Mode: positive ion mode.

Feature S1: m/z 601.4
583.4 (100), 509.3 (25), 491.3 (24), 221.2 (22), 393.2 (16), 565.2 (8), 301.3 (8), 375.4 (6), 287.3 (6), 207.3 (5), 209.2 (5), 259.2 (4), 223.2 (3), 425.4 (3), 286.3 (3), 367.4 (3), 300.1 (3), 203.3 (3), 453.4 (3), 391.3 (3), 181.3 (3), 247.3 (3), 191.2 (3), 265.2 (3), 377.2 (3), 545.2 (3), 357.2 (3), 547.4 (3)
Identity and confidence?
Ion formula probably C40H57O4+. The call may need more than this one scan. RT 2800 s. CE 35.

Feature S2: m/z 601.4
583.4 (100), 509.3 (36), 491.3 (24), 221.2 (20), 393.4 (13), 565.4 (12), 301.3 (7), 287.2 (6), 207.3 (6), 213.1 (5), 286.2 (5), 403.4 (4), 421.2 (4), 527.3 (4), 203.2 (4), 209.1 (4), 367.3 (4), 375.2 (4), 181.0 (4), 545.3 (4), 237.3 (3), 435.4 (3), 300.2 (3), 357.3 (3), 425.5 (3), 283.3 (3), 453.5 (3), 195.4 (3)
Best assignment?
Ion formula probably C40H57O4+. The call may need more than this one scan. RT 2802 s. CE 35.

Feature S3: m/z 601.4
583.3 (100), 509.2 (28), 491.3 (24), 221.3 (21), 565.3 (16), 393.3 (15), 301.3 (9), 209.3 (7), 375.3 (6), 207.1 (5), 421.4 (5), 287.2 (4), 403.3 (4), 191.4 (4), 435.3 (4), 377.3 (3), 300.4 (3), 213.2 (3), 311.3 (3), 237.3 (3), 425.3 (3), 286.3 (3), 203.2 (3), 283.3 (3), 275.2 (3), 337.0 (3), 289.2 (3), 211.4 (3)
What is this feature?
Ion formula probably C40H57O4+. The call may need more than this one scan. RT 2806 s. CE 35.

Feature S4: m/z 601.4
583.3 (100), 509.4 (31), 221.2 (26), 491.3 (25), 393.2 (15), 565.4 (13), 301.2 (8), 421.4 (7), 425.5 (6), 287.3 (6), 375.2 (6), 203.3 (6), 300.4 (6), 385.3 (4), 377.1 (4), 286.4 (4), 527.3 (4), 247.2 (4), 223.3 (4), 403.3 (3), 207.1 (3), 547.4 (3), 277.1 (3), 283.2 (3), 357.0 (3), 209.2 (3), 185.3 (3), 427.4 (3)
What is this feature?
Ion formula probably C40H57O4+. The call may need more than this one scan. RT 2810 s. CE 35.

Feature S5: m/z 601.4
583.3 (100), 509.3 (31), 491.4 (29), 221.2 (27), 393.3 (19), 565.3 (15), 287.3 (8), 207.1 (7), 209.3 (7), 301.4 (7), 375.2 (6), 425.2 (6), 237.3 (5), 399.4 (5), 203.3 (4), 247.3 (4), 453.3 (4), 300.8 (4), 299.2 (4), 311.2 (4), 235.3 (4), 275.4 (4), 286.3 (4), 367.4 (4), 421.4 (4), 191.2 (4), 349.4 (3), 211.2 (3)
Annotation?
Ion formula probably C40H57O4+. The call may need more than this one scan. RT 2812 s. CE 35.

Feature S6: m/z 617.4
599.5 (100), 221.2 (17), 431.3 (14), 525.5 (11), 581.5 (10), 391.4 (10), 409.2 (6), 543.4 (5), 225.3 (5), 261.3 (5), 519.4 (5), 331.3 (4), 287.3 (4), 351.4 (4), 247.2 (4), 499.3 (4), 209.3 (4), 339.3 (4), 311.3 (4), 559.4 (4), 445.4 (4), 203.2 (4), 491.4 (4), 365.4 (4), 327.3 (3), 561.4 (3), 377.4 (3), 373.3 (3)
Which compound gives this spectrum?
Ion formula probably C40H57O5+. The call may need more than this one scan. RT 2813 s. CE 35.

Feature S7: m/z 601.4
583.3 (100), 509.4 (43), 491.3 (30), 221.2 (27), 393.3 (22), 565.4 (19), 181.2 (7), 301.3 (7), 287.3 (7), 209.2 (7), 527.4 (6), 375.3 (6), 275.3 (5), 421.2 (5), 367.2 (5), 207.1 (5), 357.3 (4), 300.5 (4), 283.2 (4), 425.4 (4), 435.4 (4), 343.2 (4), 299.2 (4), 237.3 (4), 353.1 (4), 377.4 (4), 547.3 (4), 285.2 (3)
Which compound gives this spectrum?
Ion formula probably C40H57O4+. The call may need more than this one scan. RT 2816 s. CE 35.

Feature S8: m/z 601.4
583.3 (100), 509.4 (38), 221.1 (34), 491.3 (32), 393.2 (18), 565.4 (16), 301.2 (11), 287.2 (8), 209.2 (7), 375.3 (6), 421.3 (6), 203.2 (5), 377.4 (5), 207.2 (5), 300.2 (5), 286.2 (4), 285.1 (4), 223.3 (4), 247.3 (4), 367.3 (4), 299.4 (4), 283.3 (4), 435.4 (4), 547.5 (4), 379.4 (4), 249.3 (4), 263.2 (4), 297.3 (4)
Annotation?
Ion formula probably C40H57O4+. The call may need more than this one scan. RT 2818 s. CE 35.

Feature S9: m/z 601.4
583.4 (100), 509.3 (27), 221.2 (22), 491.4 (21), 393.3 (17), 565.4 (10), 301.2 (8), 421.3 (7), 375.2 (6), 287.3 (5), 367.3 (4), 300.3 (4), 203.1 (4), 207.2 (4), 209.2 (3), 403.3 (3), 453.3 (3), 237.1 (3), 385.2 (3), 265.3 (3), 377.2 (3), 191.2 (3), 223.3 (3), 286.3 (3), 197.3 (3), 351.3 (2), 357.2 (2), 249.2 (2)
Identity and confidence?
Ion formula probably C40H57O4+. The call may need more than this one scan. RT 2819 s. CE 35.

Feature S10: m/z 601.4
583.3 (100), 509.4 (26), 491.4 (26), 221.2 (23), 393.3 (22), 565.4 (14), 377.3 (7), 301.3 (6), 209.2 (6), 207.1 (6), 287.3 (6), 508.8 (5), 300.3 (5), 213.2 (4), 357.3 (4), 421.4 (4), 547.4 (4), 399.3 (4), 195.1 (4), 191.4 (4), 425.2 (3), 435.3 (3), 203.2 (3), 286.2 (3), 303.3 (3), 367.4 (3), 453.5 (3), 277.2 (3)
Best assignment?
Ion formula probably C40H57O4+. The call may need more than this one scan. RT 2821 s. CE 35.

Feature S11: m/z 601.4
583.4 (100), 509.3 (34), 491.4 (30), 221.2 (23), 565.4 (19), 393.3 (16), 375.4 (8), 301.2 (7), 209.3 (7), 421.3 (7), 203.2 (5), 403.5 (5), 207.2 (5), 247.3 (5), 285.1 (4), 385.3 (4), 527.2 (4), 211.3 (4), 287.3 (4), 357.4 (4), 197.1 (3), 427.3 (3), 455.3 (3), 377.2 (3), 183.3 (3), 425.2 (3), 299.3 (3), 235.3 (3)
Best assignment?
Ion formula probably C40H57O4+. The call may need more than this one scan. RT 2823 s. CE 35.

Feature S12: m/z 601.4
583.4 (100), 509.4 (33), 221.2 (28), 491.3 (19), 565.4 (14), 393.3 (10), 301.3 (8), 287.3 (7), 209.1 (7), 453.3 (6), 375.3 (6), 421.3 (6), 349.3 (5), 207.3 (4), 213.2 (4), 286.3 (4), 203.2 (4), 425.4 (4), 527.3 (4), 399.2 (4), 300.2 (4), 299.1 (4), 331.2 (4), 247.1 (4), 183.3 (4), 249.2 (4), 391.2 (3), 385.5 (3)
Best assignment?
Ion formula probably C40H57O4+. The call may need more than this one scan. RT 2825 s. CE 35.

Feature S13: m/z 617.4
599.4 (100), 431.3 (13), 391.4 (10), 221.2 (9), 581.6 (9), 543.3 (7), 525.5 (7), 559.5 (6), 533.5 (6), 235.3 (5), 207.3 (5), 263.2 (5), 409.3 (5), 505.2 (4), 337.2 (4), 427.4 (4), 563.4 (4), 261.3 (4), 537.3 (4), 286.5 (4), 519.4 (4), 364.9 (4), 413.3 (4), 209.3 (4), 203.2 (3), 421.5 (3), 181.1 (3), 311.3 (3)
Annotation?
Ion formula probably C40H57O5+. The call may need more than this one scan. RT 2826 s. CE 35.

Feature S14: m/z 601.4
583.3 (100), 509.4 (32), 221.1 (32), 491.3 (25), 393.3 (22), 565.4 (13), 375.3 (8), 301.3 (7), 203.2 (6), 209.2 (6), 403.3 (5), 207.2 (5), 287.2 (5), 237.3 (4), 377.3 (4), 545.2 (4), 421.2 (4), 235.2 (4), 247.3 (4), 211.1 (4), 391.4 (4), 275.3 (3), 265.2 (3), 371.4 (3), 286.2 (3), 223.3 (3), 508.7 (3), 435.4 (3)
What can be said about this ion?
Ion formula probably C40H57O4+. The call may need more than this one scan. RT 2827 s. CE 35.

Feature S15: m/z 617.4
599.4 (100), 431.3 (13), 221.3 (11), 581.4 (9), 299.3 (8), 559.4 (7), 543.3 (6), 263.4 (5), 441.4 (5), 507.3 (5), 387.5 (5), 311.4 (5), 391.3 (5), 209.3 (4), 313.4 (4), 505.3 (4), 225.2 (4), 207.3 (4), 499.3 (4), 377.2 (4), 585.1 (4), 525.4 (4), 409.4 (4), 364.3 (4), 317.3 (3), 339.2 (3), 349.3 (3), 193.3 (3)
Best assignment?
Ion formula probably C40H57O5+. The call may need more than this one scan. RT 2828 s. CE 35.

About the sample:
Species named by the depositors: Spinacia oleracea
Instrument: LTQ-FT (Thermo Fisher Scientific)
This injection: cultivar: Kanaji; tissue: leaf; organism: Spinacia oleracea
Project: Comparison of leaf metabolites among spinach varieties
